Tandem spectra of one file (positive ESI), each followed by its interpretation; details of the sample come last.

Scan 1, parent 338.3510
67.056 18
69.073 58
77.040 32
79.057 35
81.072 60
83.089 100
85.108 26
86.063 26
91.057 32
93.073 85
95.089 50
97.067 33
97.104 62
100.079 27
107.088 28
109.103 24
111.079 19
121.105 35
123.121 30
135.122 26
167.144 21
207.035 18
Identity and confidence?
Formula: undetermined. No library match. Retention 11.2 min.

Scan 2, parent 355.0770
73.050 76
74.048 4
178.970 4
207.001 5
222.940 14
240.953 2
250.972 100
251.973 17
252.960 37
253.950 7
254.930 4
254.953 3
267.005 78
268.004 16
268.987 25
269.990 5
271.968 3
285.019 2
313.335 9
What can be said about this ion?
Likely inorganic or metal-containing ion. Retention 13.2 min.

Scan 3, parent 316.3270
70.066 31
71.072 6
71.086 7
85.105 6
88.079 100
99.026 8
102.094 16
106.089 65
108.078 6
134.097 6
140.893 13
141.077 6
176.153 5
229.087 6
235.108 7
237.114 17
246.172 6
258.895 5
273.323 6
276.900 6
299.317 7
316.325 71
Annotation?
Low-mass fragments fit 71.086 C5H11+, 70.066 C4H8N+. Often a marker: 70.066 (proline immonium); isomers are possible. Formula: undetermined. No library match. Retention 15.6 min.

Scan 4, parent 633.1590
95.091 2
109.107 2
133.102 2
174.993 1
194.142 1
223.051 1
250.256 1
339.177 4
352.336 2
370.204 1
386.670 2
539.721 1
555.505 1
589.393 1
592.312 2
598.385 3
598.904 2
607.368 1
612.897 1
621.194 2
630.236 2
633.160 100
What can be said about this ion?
Low-mass fragments fit 133.102 C10H13+. Formula: undetermined. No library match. Retention 12.3 min.

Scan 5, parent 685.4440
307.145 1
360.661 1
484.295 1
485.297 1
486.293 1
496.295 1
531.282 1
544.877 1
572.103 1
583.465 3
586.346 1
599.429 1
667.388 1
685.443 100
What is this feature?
Best ion formula, uncertain: C42H63NaO4P+. Another ion of the same compound would help confirm this. Retention 13.8 min.

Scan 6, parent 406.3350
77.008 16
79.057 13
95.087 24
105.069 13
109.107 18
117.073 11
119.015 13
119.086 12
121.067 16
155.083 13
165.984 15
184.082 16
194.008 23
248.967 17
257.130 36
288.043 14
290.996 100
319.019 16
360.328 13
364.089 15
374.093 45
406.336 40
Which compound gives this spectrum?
Best ion formula, uncertain: C25H44NO3+. Much of the strong signal is not assigned to this ion. Retention 11.6 min.

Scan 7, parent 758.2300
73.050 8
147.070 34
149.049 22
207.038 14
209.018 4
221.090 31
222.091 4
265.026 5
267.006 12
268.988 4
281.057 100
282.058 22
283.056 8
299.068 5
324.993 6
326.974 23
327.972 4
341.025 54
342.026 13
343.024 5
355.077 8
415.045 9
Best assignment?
Likely siloxane background ion. A better scan would help confirm this. Retention 11.5 min.

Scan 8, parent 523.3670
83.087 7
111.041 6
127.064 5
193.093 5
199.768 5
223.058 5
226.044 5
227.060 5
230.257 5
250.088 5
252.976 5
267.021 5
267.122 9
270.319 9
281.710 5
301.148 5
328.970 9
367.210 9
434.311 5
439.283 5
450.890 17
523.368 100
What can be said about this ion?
Best ion formula, uncertain: C30H51O7+. A better scan would help confirm this. Retention 11.2 min.

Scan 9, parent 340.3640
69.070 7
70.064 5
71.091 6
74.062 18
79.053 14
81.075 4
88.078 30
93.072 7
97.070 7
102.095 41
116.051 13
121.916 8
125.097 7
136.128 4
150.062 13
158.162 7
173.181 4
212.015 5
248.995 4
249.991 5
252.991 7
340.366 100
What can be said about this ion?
Low-mass fragments fit 125.097 C8H13O+, 116.051 C8H6N+, 69.070 C5H9+. Formula: undetermined. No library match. Retention 14.6 min.

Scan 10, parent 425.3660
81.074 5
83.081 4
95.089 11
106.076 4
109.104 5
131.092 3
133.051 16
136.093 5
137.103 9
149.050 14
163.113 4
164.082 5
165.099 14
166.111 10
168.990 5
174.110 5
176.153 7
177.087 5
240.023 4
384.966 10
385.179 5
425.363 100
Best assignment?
Best ion formula, uncertain: C26H49O4+. Retention 13.7 min.

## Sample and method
Organism or sample type: Bacillus velezensis and Rhizoctonia solani
Mass spectrometer: Xevo G2 Q-Tof
Preparation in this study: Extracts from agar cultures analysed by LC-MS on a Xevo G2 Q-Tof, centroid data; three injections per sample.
Run details: treatment: co-culture with R. solani; setting: co-culture zone, pathogen side
Study: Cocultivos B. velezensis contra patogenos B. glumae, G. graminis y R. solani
